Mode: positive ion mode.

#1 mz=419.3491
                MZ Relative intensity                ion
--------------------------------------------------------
          107.0485                100           C7H7O+
           57.0698                 16            C4H9+
          149.0577                 15
           71.0845                 15           C5H11+
           85.0991                 12
          121.0618                  8
           90.9758                  8
          214.0045                  7
          133.1081                  7
          137.1348                  6
          105.0706                  6            C8H9+
          122.0698                  6
          149.0745                  6
          213.1750                  6
           99.0446                  6          C5H7O2+
          127.1464                  6
          149.0219                  6
           86.1027                  5
          109.0512                  5
          183.1732                  5         C12H23O+
          135.0033                  5
          109.1014                  5           C8H13+
           89.0592                  5
          111.0072                  5          C5H3O3+
          105.0422                  5
          215.0904                  5
          401.3123                  5
           59.0609                  4
          150.0631                  4
           72.0912                  4
          108.0572                  4
ID: Likely formula C27H46O3 ([M+H]+, ion C27H47O3+). A better scan would help confirm this. Confidence 0.92. It comes off at 19.7 min.
Chance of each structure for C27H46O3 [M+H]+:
  octadecyl 3-(4-hydroxyphenyl)propanoate, CCCCCCCCCCCCCCCCCCOC(=O)CCc1ccc(O)cc1 (30%)
  3-(4-octadecoxyphenyl)propanoic acid, CCCCCCCCCCCCCCCCCCOc1ccc(CCC(=O)O)cc1 (3%)
  none of these (67%)

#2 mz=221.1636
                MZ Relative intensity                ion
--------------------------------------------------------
           91.0542                100 C7H7+ (C6H14N2O lost)
           56.0495                 16 C3H6N+ (C10H15NO lost)
           65.0381                 12 C5H5+ (C8H16N2O lost)
          207.0315                  8
          103.0535                  8 C8H7+ (C5H14N2O lost)
          205.1214                  7
          116.0902                  6
          130.0857                  6
           86.1151                  6
          202.1240                  6
          149.0244                  6
           91.0837                  5
          118.9990                  5
          146.0655                  5
          221.1628                  5        precursor
          163.1105                  4 C11H15O+ (C2H6N2 lost)
          162.1259                  4
ID: Likely formula C13H20N2O ([M+H]+, ion C13H21N2O+). A better scan would help confirm this. Confidence 0.83. It comes off at 19.7 min.

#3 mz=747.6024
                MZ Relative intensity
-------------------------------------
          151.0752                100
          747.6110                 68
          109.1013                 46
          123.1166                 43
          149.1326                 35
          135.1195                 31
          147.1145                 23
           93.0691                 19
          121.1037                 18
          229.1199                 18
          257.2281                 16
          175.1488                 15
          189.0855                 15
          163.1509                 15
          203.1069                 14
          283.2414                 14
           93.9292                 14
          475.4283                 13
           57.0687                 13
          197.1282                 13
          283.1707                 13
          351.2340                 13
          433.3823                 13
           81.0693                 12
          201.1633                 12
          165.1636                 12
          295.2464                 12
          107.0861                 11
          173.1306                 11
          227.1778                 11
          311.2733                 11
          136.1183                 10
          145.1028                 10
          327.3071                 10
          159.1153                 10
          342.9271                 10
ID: Fragments with one fitting formula: 165.1636 C12H21+, 149.1326 C11H17+, 123.1166 C9H15+, 109.1013 C8H13+, 107.0861 C8H11+, 93.0691 C7H9+, 81.0693 C6H9+. It comes off at 18.8 min.

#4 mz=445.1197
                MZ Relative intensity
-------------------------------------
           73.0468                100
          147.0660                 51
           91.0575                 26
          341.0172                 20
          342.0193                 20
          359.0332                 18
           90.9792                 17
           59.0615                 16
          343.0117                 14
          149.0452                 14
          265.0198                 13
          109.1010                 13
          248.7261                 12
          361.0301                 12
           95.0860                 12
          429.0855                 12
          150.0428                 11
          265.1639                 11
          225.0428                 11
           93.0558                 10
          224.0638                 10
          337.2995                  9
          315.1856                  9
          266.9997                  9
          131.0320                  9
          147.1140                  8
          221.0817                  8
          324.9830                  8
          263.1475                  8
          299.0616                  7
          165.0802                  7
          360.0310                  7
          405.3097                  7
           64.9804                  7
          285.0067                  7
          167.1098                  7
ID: Fragments with one fitting formula: 109.1010 C8H13+, 95.0860 C7H11+. It comes off at 20.0 min.

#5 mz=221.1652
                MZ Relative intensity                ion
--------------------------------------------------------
           91.0541                100 C7H7+ (C6H14N2O lost)
          130.0855                 18
           45.0333                 10 C2H5O+ (C11H16N2 lost)
          117.0556                 10
          115.0056                  7
          130.1081                  7
           79.0527                  7
          123.0822                  7
          135.0312                  7
           86.0971                  6 C5H12N+ (C8H9NO lost)
          161.9620                  4
ID: Composition C13H21N2O+; not identified further. A better scan would help confirm this. Confidence 0.97. It comes off at 19.1 min.

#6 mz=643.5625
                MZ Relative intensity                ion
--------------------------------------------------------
          151.0742                100         C9H11O2+
          191.1063                 32        C12H15O2+
          205.1220                 29        C13H17O2+
          415.3520                 16
           45.0482                 14
          137.0101                 12
          283.2646                 10        C18H35O2+
          111.0804                 10          C7H11O+
          161.1327                  9          C12H17+
          167.0074                  9
          152.0777                  8
          319.2623                  8        C21H35O2+
           89.0587                  8
          135.0051                  8
          150.0677                  8
          132.9838                  8
          229.2177                  8
          223.0936                  7
          412.8290                  7
          101.0973                  7
          177.0942                  6
          613.4901                  6
          206.1267                  6
          417.3294                  6
          240.9619                  6
          396.9909                  6
          429.2088                  6
          437.1852                  6
          226.9505                  6
          625.5354                  5
           67.0536                  5            C5H7+
          433.4073                  5
          146.1364                  5
          401.3007                  5
          228.1154                  5
           90.9746                  5
ID: Best ion formula, uncertain: C42H75O4+. Confidence 0.83. It comes off at 18.5 min.

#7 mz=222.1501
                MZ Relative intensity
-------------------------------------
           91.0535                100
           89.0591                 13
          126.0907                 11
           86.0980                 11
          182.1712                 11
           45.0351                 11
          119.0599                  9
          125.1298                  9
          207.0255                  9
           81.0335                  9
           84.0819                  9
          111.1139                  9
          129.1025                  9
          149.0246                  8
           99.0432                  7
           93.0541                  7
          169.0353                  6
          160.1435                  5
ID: Fragments with one fitting formula: 160.1435 C7H18N3O+, 91.0535 C7H7+, 89.0591 C4H9O2+. Often a marker: 91.0535 (benzyl or tropylium); isomers are possible. It comes off at 19.9 min.

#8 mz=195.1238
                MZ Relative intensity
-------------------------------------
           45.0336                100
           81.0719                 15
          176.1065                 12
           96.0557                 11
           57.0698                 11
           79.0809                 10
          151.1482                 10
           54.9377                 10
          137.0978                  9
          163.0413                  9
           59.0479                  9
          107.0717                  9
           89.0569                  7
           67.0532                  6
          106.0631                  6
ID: Fragments with one fitting formula: 57.0698 C4H9+, 45.0336 C2H5O+. It comes off at 19.3 min.

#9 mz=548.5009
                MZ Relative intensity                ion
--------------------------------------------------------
          107.0484                100           C7H7O+
          167.0697                 54         C9H11O3+
          149.0596                 49          C9H9O2+
          419.3510                 32 C27H47O3+ (C8H19N lost)
          420.3477                 18 C26H46NO3+ (C9H20 lost)
          150.0619                 15
          225.1924                 15
          163.1134                 14
          121.0623                 13
          187.1053                 12
           99.0426                 11
          137.0687                 11
          208.0999                 11
           85.0997                 11
          127.1475                 10           C9H19+
          475.4201                 10
           57.0702                 10            C4H9+
          145.1074                  9
           94.0775                  9
          127.0715                  9
          231.0305                  9
          189.0498                  9
          193.1940                  8          C14H25+
          531.2993                  8
          219.1674                  8
          161.0954                  7         C11H13O+
          149.0878                  7
          253.2857                  7
          276.1715                  7
          529.4214                  7
           77.0778                  7
          497.2313                  7
          169.0722                  6
          402.0885                  6
          161.0190                  5
          225.1212                  5
ID: Best ion formula, uncertain: C35H66NO3+. Confidence 0.59. It comes off at 19.3 min.
Chance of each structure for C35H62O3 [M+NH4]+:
  Irganox 1076, CCCCCCCCCCCCCCCCCCOC(=O)CCc1cc(C(C)(C)C)c(O)c(C(C)(C)C)c1 (22%)
  hexacosyl 3-(4-hydroxyphenyl)propanoate, CCCCCCCCCCCCCCCCCCCCCCCCCCOC(=O)CCc1ccc(O)cc1 (10%)
  3-(4-hydroxyphenyl)propyl hexacosanoate, CCCCCCCCCCCCCCCCCCCCCCCCCC(=O)OCCCc1ccc(O)cc1 (6%)
  none of these (62%)

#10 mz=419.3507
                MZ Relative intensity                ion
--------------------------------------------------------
          107.0490                100           C7H7O+
          149.0598                 26          C9H9O2+
           57.0704                 11            C4H9+
          108.0524                  8
           71.0857                  6           C5H11+
          121.0638                  5           C8H9O+
           85.1017                  5           C6H13+
          167.0697                  4         C9H11O3+
ID: Likely formula C27H46O3 ([M+H]+, ion C27H47O3+). Class: Fatty Acyls. Confidence 0.97. It comes off at 18.6 min.
Chance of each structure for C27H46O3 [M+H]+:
  octadecyl 3-(4-hydroxyphenyl)propanoate, CCCCCCCCCCCCCCCCCCOC(=O)CCc1ccc(O)cc1 (29%)
  none of these (71%)

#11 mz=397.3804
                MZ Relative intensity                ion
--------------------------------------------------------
          397.3822                100        precursor
          147.1165                 50          C11H15+
          135.1172                 47          C10H15+
           81.0700                 43            C6H9+
          119.0857                 29           C9H11+
           93.0695                 26            C7H9+
          161.1317                 25          C12H17+
          175.1480                 23          C13H19+
          105.0690                 22            C8H9+
          261.2569                 20 C19H33+ (C10H16 lost)
           57.0705                 19            C4H9+
           69.0704                 16            C5H9+
          109.0993                 16
          193.1937                 15          C14H25+
           85.1003                 15           C6H13+
          123.1168                 15           C9H15+
          187.1480                 13          C14H19+
           99.1169                 13           C7H15+
          105.0822                 13
          110.1132                 13
          133.0984                 12
          149.1330                 12          C11H17+
           86.0996                 12
          111.1177                 11           C8H15+
           79.0643                 10
          121.1019                 10           C9H13+
           91.0536                 10            C7H7+
          301.2896                 10 C22H37+ (C7H12 lost)
           55.0538                 10            C4H7+
          121.1256                 10
          159.1153                 10
          191.1762                  9
          106.0799                  9
           95.0828                  9
          124.1216                  9
          197.0854                  9
ID: Best ion formula, uncertain: C29H49+. Confidence 0.83. It comes off at 19.2 min.

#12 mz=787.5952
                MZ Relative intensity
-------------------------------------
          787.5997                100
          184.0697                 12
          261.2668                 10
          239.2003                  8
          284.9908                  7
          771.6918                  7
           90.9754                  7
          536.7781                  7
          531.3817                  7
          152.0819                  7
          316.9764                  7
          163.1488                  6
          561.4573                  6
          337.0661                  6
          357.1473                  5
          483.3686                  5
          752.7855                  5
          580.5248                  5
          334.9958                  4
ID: Best ion formula, uncertain: C43H84N2O8P+. It comes off at 18.8 min.

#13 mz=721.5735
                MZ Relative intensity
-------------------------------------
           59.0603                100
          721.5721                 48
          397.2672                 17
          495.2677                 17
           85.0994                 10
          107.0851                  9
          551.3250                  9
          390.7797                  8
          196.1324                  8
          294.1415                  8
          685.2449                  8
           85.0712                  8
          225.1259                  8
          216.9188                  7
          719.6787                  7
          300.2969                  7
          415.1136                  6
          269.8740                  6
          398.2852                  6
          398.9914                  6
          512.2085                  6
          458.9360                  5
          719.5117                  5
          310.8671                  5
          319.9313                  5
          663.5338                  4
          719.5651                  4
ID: Best ion formula, uncertain: C42H82NaO5S+. This ion alone may not settle the call. Some main peaks are unassigned, so the spectrum may be mixed. It comes off at 19.5 min.

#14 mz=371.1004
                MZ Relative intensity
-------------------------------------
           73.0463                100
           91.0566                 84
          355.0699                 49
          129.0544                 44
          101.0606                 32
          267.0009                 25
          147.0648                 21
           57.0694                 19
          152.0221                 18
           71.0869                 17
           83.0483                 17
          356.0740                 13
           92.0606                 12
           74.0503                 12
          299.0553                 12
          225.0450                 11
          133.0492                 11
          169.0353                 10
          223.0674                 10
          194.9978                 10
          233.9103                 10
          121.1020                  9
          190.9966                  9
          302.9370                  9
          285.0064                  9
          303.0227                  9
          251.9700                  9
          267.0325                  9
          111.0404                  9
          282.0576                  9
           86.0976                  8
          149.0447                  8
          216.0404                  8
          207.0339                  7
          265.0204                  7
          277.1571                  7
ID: Precursor loses C6H10O4 to 225.0450. Fragments with one fitting formula: 121.1020 C9H13+, 101.0606 C5H9O2+, 57.0694 C4H9+. It comes off at 18.9 min.

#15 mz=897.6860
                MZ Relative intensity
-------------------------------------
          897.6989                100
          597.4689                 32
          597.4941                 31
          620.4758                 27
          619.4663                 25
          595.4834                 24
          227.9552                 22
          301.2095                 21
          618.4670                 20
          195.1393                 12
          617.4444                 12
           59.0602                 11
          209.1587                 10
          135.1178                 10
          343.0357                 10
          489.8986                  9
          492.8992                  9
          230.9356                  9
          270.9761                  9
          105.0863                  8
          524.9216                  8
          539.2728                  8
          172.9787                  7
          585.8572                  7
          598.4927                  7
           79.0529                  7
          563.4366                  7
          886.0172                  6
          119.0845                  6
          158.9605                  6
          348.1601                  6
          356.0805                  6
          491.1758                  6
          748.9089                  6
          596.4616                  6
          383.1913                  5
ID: Best ion formula, uncertain: C57H94NaO6+. This ion alone may not settle the call. It comes off at 20.3 min.

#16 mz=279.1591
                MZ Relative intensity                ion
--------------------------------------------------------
          149.0238                100 C8H5O3+ (C8H18O lost)
           57.0690                 41            C4H9+
          107.0840                 16
          105.0450                 16
           97.0677                 15
          109.0634                 15
          119.0010                 15
          121.0325                 15
           77.0380                 12            C6H5+
          171.1330                 11
          130.0354                 10
          201.0462                 10
          115.0565                  9
          121.0912                  9
          138.0927                  9
          265.0194                  9
          173.0517                  8
          203.1435                  8 C14H19O+ (C2H4O3 lost)
          163.1354                  8
          150.1669                  6
          211.1409                  5
ID: Likely formula C16H22O4 ([M+H]+, ion C16H23O4+). Class: Benzene and substituted derivatives. Confidence 0.88. It comes off at 19.0 min.
Chance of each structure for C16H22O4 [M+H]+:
  Diisobutyl phthalate, CC(C)COC(=O)c1ccccc1C(=O)OCC(C)C (29%)
  Dibutyl phthalate, CCCCOC(=O)c1ccccc1C(=O)OCCCC (14%)
  O=C1CCC2(CC1)OOC1(O2)C2CC3CC(C2)CC1C3 (6%)
  Butyl isobutyl phthalate, CCCCOC(=O)c1ccccc1C(=O)OCC(C)C (3%)
  none of these (48%)

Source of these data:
Acquired on: Bruker Daltonics maXis series
Preparation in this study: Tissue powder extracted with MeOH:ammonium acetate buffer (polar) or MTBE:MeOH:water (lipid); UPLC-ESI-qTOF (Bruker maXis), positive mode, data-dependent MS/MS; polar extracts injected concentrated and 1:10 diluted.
Sample: method: diluted 1:10 injection, positive mode; run type: pooled QC
Title: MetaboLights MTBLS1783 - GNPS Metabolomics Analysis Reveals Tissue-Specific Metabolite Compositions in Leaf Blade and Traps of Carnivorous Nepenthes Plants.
